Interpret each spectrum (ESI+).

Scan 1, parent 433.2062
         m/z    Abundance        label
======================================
    433.2068           34  precursor
    389.1797           10 C18H29O9+ (loss of C2H4O)
    217.1072           12  C10H17O5+
    173.0805           19   C8H13O4+
    156.0755           12
    155.0701          100   C8H11O3+
    129.0560            6
    127.0769            7
    111.0442           16    C6H7O2+
     83.0503            6
Annotation: [M+H]+ of C20H32O10; a weak lead is 1,4,7,14,17,20-hexaoxacyclohexacosane-8,13,21,26-tetrone, O=C1CCCCC(=O)OCCOCCOC(=O)CCCCC(=O)OCCOCCO1 or something close to it. Likely class: Carboxylic acids and derivatives. (p = 0.52). RT 0.3 min.
Chance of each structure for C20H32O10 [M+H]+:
- 1,4,7,14,17,20-hexaoxacyclohexacosane-8,13,21,26-tetrone, O=C1CCCCC(=O)OCCOCCOC(=O)CCCCC(=O)OCCOCCO1: 0.39
- other: 0.61

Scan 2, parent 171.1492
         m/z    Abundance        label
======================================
    171.1491          100  precursor
    155.0702           24
    129.0551           12
    115.0516            9
    111.0443           20
    101.0610           10
     89.0714           74 C3H9N2O+ (loss of C6H10)
     87.0557           11 C3H7N2O+ (loss of C6H12)
     87.0446           13
     85.0296            6
     83.0861           15 C6H11+ (loss of C3H8N2O)
     83.0498           10 C5H7O+ (loss of C4H12N2)
Annotation: Best ion formula, uncertain: C9H19N2O+. (p = 0.69). RT 0.2 min.
Chance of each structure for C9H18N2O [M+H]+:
- 2-amino-N-cyclohexylpropanamide, CC(N)C(=O)NC1CCCCC1: 0.08
- 3-Cyclohexyl-1,1-dimethylurea, CN(C)C(=O)NC1CCCCC1: 0.06
- other: 0.86

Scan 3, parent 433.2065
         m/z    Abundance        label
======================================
    433.2058           42  precursor
    389.1793            8 C18H29O9+ (loss of C2H4O)
    217.1069           18  C10H17O5+
    173.0807           22   C8H13O4+
    156.0740           10
    155.0702          100   C8H11O3+
    129.0563            5
    111.0443           14    C6H7O2+
     83.0505            7
Annotation: [M+H]+ of C20H32O10; a weak lead is 1,4,7,14,17,20-hexaoxacyclohexacosane-8,13,21,26-tetrone, O=C1CCCCC(=O)OCCOCCOC(=O)CCCCC(=O)OCCOCCO1 or something close to it. Likely class: Carboxylic acids and derivatives. (p = 0.52). RT 0.1 min.
Chance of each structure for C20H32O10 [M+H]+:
- 1,4,7,14,17,20-hexaoxacyclohexacosane-8,13,21,26-tetrone, O=C1CCCCC(=O)OCCOCCOC(=O)CCCCC(=O)OCCOCCO1: 0.39
- other: 0.61

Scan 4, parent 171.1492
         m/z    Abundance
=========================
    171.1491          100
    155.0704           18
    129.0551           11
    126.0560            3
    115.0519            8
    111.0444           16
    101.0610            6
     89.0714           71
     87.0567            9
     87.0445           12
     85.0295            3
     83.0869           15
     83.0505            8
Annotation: Best ion formula, uncertain: C9H19N2O+. A better scan would help confirm this. RT 0.4 min.

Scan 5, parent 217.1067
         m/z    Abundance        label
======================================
    217.1067           65  precursor
    203.1455            9
    173.0806           37 C8H13O4+ (loss of C2H4O)
    156.0752            6
    155.0701          100 C8H11O3+ (loss of C2H6O2)
    139.0156            4
    130.0342            5
    129.0557            8
    127.0767            6
    124.0397            4
    111.0444           30    C6H7O2+
    101.0610            7
     87.0452            6
     83.0872            4
     83.0502            8
Annotation: Best ion formula, uncertain: C10H17O5+. The call may need more than this one scan. (p = 0.71). RT 0.2 min.
Chance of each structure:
- Lactone G (AA-DEG), O=C1CCCCC(=O)OCCOCCO1 as [M+H]+: 0.27
- bis(2-hydroxyethyl) hexanedioate, O=C(CCCCC(=O)OCCO)OCCO as [M+H-H2O]+: 0.11
- other: 0.62

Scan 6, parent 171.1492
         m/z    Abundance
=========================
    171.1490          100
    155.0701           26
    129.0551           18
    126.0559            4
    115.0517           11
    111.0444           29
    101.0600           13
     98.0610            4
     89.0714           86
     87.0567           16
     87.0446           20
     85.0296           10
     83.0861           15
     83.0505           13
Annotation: Best ion formula, uncertain: C9H19N2O+. RT 0.1 min.

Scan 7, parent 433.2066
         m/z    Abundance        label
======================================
    433.2062           45  precursor
    389.1794            9 C18H29O9+ (loss of C2H4O)
    217.1068           15  C10H17O5+
    173.0807           20   C8H13O4+
    156.0734            9
    155.0701          100   C8H11O3+
    129.0556            4    C6H9O3+
    127.0768            4
    111.0442           14    C6H7O2+
     83.0504            6
Annotation: [M+H]+ of C20H32O10; a weak lead is 1,4,7,14,17,20-hexaoxacyclohexacosane-8,13,21,26-tetrone, O=C1CCCCC(=O)OCCOCCOC(=O)CCCCC(=O)OCCOCCO1 or something close to it. Likely class: Carboxylic acids and derivatives. (p = 0.52). RT 0.0 min.
Chance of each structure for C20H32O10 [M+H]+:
- 1,4,7,14,17,20-hexaoxacyclohexacosane-8,13,21,26-tetrone, O=C1CCCCC(=O)OCCOCCOC(=O)CCCCC(=O)OCCOCCO1: 0.39
- other: 0.61

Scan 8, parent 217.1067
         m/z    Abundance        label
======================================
    217.1068           69  precursor
    210.8139            5
    203.1439            8
    199.0985            6
    173.0811           34 C8H13O4+ (loss of C2H4O)
    156.0757           16
    155.0701          100 C8H11O3+ (loss of C2H6O2)
    129.0563           16
    127.0769            5
    111.0455           42
    101.0611           14
     89.0608            7
     87.0451            6
     83.0501            6     C5H7O+
Annotation: Best ion formula, uncertain: C10H17O5+. The call may need more than this one scan. (p = 0.71). RT 0.1 min.
Chance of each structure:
- Lactone G (AA-DEG), O=C1CCCCC(=O)OCCOCCO1 as [M+H]+: 0.27
- bis(2-hydroxyethyl) hexanedioate, O=C(CCCCC(=O)OCCO)OCCO as [M+H-H2O]+: 0.11
- other: 0.62

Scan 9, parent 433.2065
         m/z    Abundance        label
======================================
    433.2063           29  precursor
    389.1873            7
    217.1103           15
    173.0807           20   C8H13O4+
    156.0759            9
    155.0702          100   C8H11O3+
    129.0561            6
    111.0443           12    C6H7O2+
     83.0505            7
Annotation: Tentatively Lactone G (AA-DEG), O=C1CCCCC(=O)OCCOCCO1 (C10H16O5, [2M+H]+). Another ion of the same compound would help confirm this. (p = 0.58). RT 0.4 min.

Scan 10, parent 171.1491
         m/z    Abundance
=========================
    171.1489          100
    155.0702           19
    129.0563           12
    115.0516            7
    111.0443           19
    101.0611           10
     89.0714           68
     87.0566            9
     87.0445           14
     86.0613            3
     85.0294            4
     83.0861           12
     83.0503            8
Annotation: Best ion formula, uncertain: C9H19N2O+. RT 0.3 min.

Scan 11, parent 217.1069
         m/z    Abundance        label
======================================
    217.1067           85  precursor
    203.1451           19
    173.0809           47 C8H13O4+ (loss of C2H4O)
    156.0752           11
    156.0637            5
    155.0701          100 C8H11O3+ (loss of C2H6O2)
    130.0333            7
    129.0557           11
    116.0783            6
    111.0442           41    C6H7O2+
    101.0608            7
     87.0452           11
     83.0503           11
Annotation: Best ion formula, uncertain: C10H17O5+. The call may need more than this one scan. (p = 0.71). RT 0.4 min.
Chance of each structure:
- Lactone G (AA-DEG), O=C1CCCCC(=O)OCCOCCO1 as [M+H]+: 0.27
- bis(2-hydroxyethyl) hexanedioate, O=C(CCCCC(=O)OCCO)OCCO as [M+H-H2O]+: 0.11
- other: 0.62

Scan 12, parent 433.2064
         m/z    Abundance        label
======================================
    433.2063           42  precursor
    389.1793            9 C18H29O9+ (loss of C2H4O)
    217.1067           13  C10H17O5+
    173.0806           20   C8H13O4+
    156.0736           10
    155.0701          100   C8H11O3+
    129.0561            6
    127.0771            5
    111.0455           16
     83.0505            7
Annotation: [M+H]+ of C20H32O10; a weak lead is 1,4,7,14,17,20-hexaoxacyclohexacosane-8,13,21,26-tetrone, O=C1CCCCC(=O)OCCOCCOC(=O)CCCCC(=O)OCCOCCO1 or something close to it. Likely class: Carboxylic acids and derivatives. (p = 0.52). RT 0.2 min.
Chance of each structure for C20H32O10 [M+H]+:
- 1,4,7,14,17,20-hexaoxacyclohexacosane-8,13,21,26-tetrone, O=C1CCCCC(=O)OCCOCCOC(=O)CCCCC(=O)OCCOCCO1: 0.39
- other: 0.61

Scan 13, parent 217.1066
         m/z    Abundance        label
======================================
    217.1066           71  precursor
    203.1447            6
    173.0808           36 C8H13O4+ (loss of C2H4O)
    169.8380            5
    155.0701          100 C8H11O3+ (loss of C2H6O2)
    130.0329            9
    129.0563            5
    117.8849            5
    111.0445           36    C6H7O2+
    101.0608            6
     93.8925            4
     91.9113            5
     87.0447            6    C4H7O2+
     85.0656            5     C5H9O+
     83.0866            5
     83.0501            9     C5H7O+
Annotation: Best ion formula, uncertain: C10H17O5+. The call may need more than this one scan. (p = 0.71). RT 0.3 min.
Chance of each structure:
- Lactone G (AA-DEG), O=C1CCCCC(=O)OCCOCCO1 as [M+H]+: 0.27
- bis(2-hydroxyethyl) hexanedioate, O=C(CCCCC(=O)OCCO)OCCO as [M+H-H2O]+: 0.11
- other: 0.62

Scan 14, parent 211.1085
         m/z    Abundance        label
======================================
    211.1074          100  precursor
    195.0763            2 C9H11N2O3+ (loss of CH4)
    189.0071            1
    183.1127            2 C9H15N2O2+ (loss of CO)
    169.0966            1 C8H13N2O2+ (loss of C2H2O)
    167.1173            1 C9H15N2O+ (loss of CO2)
    166.0847            1
    163.0048            1
    157.9899            1
    131.9742            7
    130.0862            3 C6H12NO2+ (loss of C4H3NO)
    126.0913            1 C7H12NO+ (loss of C3H3NO2)
    125.0709            1 C6H9N2O+ (loss of C4H6O2)
    115.0583            1
    114.0551            8 C5H8NO2+ (loss of C5H7NO)
    113.9638           11
    111.9846            1
     98.0604            3    C5H8NO+
     90.9481            1
     86.0605            9    C4H8NO+
     84.0813            1    C5H10N+
     84.0449            2    C4H6NO+
Annotation: Best ion formula, uncertain: C10H15N2O3+. A better scan would help confirm this. (p = 0.59). RT 0.5 min.
Chance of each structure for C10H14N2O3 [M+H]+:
- Cyclic-Pro-hyp, O=C1C2CC(O)CN2C(=O)C2CCCN12: 0.17
- other: 0.83

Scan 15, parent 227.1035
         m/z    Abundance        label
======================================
    227.1021           29  precursor
    212.1107            5
    211.1430            8
    211.1074           73
    210.0950           14
    209.1273            5
    209.0917           89 C10H13N2O3+ (loss of H2O)
    204.9790            4
    184.1161            5
    183.1126          100 C9H15N2O2+ (loss of CO2)
    182.1007           11
    181.0969           88 C9H13N2O2+ (loss of CH2O2)
    177.0337            6
    155.1175            8 C8H15N2O+ (loss of C2O3)
    138.0912            7 C8H12NO+ (loss of C2H3NO3)
    131.9741            5
    129.1021            8 C6H13N2O+ (loss of C4H2O3)
    116.0707           21  C5H10NO2+
    113.9638           11
     86.0969            9    C5H12N+
     84.0812            7    C5H10N+
     84.0449           61    C4H6NO+
Annotation: Best ion formula, uncertain: C10H15N2O4+. May be an in-source fragment. (p = 0.66). RT 0.5 min.

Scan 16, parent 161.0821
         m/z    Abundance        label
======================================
    161.0823          100  precursor
    134.0730           19
    121.0643           24   C6H7N3+•
    120.0558           86 C6H6N3+ (loss of C2H3N)
    119.0619           20
    111.0557           13
    108.0571            8
     96.0459           27
     95.0608           14 C5H7N2+ (loss of C3H2N2)
     93.0452           54 C5H5N2+ (loss of C3H4N2)
     92.0507            9
     79.0297           11 C4H3N2+ (loss of C4H6N2)
Annotation: The ion is C8H9N4+. A better scan would help confirm this. (p = 0.95). RT 0.4 min.

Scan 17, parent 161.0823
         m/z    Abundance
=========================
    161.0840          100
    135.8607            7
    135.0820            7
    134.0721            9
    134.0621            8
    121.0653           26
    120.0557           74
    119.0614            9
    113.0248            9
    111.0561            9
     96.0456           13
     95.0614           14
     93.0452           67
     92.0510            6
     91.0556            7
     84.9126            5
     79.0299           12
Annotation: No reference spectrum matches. Formula: undetermined. Losses from the precursor: HCN to 134.0721. Small ions: 121.0653 C8H9O+, 120.0557 C6H6N3+, 93.0452 C5H5N2+. RT 0.1 min.

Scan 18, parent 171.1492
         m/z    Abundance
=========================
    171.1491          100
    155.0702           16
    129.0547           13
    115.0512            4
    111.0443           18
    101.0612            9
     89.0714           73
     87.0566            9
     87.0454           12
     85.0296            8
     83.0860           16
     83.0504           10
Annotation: Best ion formula, uncertain: C9H19N2O+. May be an in-source fragment. RT 0.5 min.

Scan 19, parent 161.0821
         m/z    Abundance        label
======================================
    161.0822          100  precursor
    134.0711           17 C7H8N3+ (loss of HCN)
    121.0643           25   C6H7N3+•
    120.0557           87 C6H6N3+ (loss of C2H3N)
    119.0604           27 C7H7N2+ (loss of CH2N2)
    111.0570            9
    108.0567            4
     96.0448           20
     95.0609           15 C5H7N2+ (loss of C3H2N2)
     93.0451           54 C5H5N2+ (loss of C3H4N2)
     92.0509           11
     79.0304           10
Annotation: The ion is C8H9N4+. A better scan would help confirm this. (p = 0.98). RT 0.3 min.

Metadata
Organism or sample type: Rothia sp.
Acquired on: Q-Exactive
Study design: Non-targeted LC-MS/MS profiling of methanol extracts from two Rothia isolates, with an agar blank, to look at their metabolites including valinomycin. The design compares two isolates.
Preparation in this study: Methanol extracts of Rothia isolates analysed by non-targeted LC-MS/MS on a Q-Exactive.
Extract: methanol
Strain: isolate 4
Dataset: Rothia Isolates
Keywords: Metabolic profile, Rothia, Valinomycin, non-targeted LC-MS/MS
Repository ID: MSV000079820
